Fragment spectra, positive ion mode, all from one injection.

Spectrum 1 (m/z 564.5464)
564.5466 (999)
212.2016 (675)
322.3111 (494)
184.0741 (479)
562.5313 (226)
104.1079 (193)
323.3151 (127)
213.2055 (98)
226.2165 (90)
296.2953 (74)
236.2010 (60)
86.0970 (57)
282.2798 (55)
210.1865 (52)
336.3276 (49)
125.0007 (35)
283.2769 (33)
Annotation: By mass alone: 104.1079 C5H14NO+, 86.0970 C5H12N+. Commonly read as 104.1079 (choline), though other structures fit. No formula scored well. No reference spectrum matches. Eluted at 14.2 min.

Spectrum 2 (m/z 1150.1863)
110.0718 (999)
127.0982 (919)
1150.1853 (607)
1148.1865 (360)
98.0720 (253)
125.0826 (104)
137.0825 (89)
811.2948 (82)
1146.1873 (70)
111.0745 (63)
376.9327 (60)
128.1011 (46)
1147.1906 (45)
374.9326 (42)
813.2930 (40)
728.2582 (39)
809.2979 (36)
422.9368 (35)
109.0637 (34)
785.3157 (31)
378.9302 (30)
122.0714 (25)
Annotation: By mass alone: 137.0825 C6H9N4+, 127.0982 C5H11N4+, 125.0826 C5H9N4+, 110.0718 C5H8N3+. Commonly read as 110.0718 (histidine immonium), though other structures fit. No formula scored well. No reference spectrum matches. Eluted at 14.1 min.

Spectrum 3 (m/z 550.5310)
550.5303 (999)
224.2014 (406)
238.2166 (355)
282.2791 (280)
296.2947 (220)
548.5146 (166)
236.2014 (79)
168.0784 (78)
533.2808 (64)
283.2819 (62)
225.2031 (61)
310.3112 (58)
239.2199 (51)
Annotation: Ranked ion formulas (unconfirmed): C34H68N3O2+ (score 0.40, explains 72%). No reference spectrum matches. Eluted at 14.0 min.

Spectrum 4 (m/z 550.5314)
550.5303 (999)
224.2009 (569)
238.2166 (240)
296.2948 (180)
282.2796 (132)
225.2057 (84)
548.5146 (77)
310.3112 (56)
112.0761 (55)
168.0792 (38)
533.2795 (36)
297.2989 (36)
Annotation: By mass alone: 112.0761 C6H10NO+. Ranked ion formulas (unconfirmed): C34H68N3O2+ (score 0.22, explains 76%). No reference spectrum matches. Eluted at 14.0 min.

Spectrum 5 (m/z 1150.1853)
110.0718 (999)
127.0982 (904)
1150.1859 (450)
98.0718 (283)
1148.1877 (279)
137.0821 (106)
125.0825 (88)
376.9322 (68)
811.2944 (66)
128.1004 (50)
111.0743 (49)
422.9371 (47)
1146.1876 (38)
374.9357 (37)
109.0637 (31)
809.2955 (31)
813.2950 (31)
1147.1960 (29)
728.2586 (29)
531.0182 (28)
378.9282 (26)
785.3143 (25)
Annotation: By mass alone: 127.0982 C5H11N4+, 125.0825 C5H9N4+, 110.0718 C5H8N3+, 98.0718 C4H8N3+. Commonly read as 110.0718 (histidine immonium), though other structures fit. No formula scored well. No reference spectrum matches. Eluted at 14.1 min.

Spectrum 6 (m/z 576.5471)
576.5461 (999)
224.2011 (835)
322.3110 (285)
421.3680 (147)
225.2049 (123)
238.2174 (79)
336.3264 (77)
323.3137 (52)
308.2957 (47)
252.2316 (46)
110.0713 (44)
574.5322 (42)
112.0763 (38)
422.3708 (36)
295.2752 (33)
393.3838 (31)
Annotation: By mass alone: 110.0713 C5H8N3+. Ranked ion formulas (unconfirmed): C36H70N3O2+ (score 0.28, explains 78%). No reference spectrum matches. Eluted at 14.3 min.

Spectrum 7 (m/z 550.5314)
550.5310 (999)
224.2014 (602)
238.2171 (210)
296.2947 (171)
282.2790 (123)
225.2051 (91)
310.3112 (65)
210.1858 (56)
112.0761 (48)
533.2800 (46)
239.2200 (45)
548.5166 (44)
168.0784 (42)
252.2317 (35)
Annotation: By mass alone: 112.0761 C6H10NO+. Ranked ion formulas (unconfirmed): C34H68N3O2+ (score 0.15, explains 72%). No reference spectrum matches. Eluted at 14.0 min.

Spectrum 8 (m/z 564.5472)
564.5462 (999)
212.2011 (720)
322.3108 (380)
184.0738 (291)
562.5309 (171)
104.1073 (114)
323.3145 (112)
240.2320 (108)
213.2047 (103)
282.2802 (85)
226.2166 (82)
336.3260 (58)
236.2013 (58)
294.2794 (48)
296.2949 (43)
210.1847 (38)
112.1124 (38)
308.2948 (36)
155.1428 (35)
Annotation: By mass alone: 112.1124 C7H14N+, 104.1073 C5H14NO+. Commonly read as 104.1073 (choline), though other structures fit. No formula scored well. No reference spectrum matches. Eluted at 14.3 min.

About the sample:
Species: Suberea (sponge)
Study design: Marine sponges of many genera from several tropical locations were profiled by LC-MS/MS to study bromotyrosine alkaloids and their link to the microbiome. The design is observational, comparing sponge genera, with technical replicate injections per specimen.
Extract: dichloromethane-methanol (1:1)
Setting: Solomon Islands
Material: frozen sponge tissue
Method: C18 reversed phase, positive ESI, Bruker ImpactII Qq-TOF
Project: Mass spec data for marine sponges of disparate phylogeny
